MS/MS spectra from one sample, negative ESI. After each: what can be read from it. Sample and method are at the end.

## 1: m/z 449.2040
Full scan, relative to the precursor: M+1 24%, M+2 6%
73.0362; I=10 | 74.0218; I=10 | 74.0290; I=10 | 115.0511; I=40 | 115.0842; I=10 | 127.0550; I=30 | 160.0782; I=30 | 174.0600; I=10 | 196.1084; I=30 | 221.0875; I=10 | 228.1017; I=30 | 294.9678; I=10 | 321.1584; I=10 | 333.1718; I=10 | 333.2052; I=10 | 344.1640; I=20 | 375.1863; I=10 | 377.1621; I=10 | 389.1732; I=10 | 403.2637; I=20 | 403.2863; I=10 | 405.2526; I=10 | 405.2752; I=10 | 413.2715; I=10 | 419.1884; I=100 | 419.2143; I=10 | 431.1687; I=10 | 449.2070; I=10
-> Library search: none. Ranked ion formulas (unconfirmed): C21H29N4O7- (66% of fragment height). Low-mass fragments fit 127.0550 C10H7-. Observed at 3.8 min.

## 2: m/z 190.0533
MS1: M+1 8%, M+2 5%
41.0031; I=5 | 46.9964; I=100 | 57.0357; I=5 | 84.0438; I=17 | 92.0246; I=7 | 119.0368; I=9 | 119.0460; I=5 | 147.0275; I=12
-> [M-H]- of C7H13NO3S; best candidate, uncertain: N-acetyl-dl-methionine, CSCCC(NC(C)=O)C(=O)O. Likely class: Carboxylic acids and derivatives. (p = 0.66). Observed at 3.8 min.
Chance of each structure for C7H13NO3S [M-H]-: N-acetyl-dl-methionine, CSCCC(NC(C)=O)C(=O)O: 0.66; not listed: 0.34
Annotated peaks: 41.0031 = C2HO-; 46.9964 = CH3S-; 57.0357 = C3H5O-; 84.0438 = C4H6NO-

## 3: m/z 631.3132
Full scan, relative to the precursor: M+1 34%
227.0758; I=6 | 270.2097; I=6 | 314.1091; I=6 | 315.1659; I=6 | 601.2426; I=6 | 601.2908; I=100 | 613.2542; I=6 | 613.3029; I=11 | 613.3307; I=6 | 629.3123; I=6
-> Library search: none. Ranked ion formulas (unconfirmed): C35H43N4O7- (71% of fragment height). Neutral losses: H2O to 613.3029. Observed at 3.8 min.

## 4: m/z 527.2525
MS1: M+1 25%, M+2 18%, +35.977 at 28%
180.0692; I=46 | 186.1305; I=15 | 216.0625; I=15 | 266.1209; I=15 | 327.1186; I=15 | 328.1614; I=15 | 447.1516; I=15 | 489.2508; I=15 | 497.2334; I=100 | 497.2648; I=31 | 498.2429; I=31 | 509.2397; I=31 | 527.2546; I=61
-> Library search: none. Ranked ion formulas (unconfirmed): C24H39N4O7S- (84% of fragment height). Neutral losses: H2O to 509.2397. Observed at 3.8 min.

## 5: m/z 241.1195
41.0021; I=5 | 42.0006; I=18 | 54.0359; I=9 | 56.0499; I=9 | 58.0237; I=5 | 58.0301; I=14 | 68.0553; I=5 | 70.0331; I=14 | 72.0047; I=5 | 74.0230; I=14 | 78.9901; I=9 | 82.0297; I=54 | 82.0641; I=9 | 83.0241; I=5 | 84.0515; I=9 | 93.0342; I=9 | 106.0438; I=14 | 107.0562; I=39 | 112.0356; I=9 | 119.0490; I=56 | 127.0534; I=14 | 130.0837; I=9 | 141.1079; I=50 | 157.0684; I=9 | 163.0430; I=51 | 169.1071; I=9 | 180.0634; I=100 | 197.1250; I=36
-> Likely formula C11H18N2O4 ([M-H]-, ion C11H17N2O4-). Some main peaks are unassigned, so the spectrum may be mixed. Observed at 3.8 min.

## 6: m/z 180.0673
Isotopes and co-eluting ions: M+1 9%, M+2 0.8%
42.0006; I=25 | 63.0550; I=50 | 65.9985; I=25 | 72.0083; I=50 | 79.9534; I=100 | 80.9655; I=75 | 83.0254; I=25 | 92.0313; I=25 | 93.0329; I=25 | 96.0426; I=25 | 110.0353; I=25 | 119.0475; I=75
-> Ion formula C9H10NO3-; adduct and structure open. Some main peaks are unassigned, so the spectrum may be mixed. Observed at 3.8 min.

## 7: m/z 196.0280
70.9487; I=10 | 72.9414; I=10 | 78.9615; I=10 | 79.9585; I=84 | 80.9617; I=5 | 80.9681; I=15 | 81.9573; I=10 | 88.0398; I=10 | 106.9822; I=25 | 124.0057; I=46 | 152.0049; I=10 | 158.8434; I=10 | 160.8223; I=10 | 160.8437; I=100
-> Likely formula C5H11NO5S ([M-H]-, ion C5H10NO5S-). A better scan would help confirm this. (p = 0.93). Observed at 3.8 min.
Chance of each structure for C5H11NO5S [M-H]-: 2-(2-hydroxypropanoylamino)ethanesulfonic acid, CC(O)C(=O)NCCS(=O)(=O)O (in silico): 0.21; not listed: 0.79
Annotated peaks: 88.0398 = C3H6NO2-; 124.0057 = C2H6NO3S- (C3H4O2 lost)

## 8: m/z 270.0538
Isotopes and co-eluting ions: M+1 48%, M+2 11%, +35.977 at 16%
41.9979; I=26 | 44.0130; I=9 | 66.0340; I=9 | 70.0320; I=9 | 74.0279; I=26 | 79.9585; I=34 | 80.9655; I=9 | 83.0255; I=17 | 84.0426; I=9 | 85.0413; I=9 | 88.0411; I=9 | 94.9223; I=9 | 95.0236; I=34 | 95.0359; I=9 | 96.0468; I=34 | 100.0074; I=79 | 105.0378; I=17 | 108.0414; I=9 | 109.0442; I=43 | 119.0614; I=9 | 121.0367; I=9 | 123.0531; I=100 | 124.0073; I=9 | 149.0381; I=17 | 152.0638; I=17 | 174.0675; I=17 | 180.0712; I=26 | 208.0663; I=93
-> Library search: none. No formula scored well. Low-mass fragments fit 88.0411 C3H6NO2-, 85.0413 C3H5N2O-, 83.0255 C3H3N2O-. Observed at 3.8 min.

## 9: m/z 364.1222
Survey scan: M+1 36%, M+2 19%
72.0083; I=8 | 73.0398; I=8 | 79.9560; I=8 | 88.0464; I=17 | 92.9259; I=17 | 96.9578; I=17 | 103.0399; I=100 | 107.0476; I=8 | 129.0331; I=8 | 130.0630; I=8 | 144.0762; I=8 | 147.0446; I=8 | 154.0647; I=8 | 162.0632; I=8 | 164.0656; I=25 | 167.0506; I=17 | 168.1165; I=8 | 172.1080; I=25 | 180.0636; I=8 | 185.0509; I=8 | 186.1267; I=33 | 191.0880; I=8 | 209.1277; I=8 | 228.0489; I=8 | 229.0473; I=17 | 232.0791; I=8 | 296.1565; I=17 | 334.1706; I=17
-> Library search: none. No formula scored well. Low-mass fragments fit 144.0762 C5H10N3O2-, 103.0399 C4H7O3-, 73.0398 C2H5N2O-, 72.0083 C2H2NO2-. Observed at 3.8 min.

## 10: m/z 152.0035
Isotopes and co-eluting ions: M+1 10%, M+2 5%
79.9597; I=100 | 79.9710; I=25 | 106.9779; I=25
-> Likely inorganic or metal-containing ion. (p = 0.80). Observed at 3.8 min.

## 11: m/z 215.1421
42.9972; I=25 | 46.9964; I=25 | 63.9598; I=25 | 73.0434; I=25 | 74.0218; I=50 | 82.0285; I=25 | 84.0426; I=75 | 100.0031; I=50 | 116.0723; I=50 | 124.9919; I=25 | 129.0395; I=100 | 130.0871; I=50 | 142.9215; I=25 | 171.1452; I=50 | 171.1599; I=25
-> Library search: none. No formula scored well. Low-mass fragments fit 116.0723 C5H10NO2-. Observed at 3.8 min.

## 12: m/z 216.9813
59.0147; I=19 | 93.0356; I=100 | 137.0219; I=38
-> Best ion formula, uncertain: C7H5O6S-. (p = 0.80). Observed at 3.8 min.
Chance of each structure for C7H6O6S [M-H]-: 4-Hydroxybenzoic acid sulfate, O=C(O)c1ccc(OS(=O)(=O)O)cc1: 0.11; 3-Hydroxybenzoic acid sulfate, O=C(O)c1cccc(OS(=O)(=O)O)c1: 0.10; not listed: 0.79
Annotated peaks: 93.0356 = C6H5O-

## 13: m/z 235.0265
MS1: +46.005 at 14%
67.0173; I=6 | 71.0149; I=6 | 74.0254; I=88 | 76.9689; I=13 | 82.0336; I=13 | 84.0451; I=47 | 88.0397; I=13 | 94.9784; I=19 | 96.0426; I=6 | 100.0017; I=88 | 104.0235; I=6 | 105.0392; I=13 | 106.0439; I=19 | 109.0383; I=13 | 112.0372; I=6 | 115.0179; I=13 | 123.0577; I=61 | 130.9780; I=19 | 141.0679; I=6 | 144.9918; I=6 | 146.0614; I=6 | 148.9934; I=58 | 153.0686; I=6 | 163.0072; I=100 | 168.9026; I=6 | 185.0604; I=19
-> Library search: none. No formula scored well. Low-mass fragments fit 74.0254 C2H4NO2-, 71.0149 C3H3O2-. Often a marker: 74.0254 (glycinate); isomers are possible. Observed at 3.8 min.

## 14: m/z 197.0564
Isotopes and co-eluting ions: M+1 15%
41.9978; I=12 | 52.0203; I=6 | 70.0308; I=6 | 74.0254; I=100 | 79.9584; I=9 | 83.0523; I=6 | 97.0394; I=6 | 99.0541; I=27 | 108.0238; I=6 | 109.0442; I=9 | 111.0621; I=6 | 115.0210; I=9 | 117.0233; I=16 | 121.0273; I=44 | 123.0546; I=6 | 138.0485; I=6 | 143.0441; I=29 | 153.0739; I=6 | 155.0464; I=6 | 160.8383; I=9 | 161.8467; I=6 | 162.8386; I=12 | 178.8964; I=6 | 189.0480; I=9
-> Ion formula C8H9N2O4-; adduct and structure open. A better scan would help confirm this. Observed at 3.9 min.

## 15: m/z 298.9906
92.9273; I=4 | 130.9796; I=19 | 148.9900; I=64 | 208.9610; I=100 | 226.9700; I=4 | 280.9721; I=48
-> Likely inorganic or metal-containing ion. (p = 0.80). Observed at 3.9 min.

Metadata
Species: Homo sapiens
MS platform: ABI Sciex 6600 TripleTOF
Run details: strain: PLC/PRF/5 (PLC) hepatocellular carcinoma cell line; material: Cultured cells; genotype: circLARP2 knockout; chromatography: HILIC; ACQUITY UPLC BEH Amide (100 x 2.1mm,1.7um)
Title: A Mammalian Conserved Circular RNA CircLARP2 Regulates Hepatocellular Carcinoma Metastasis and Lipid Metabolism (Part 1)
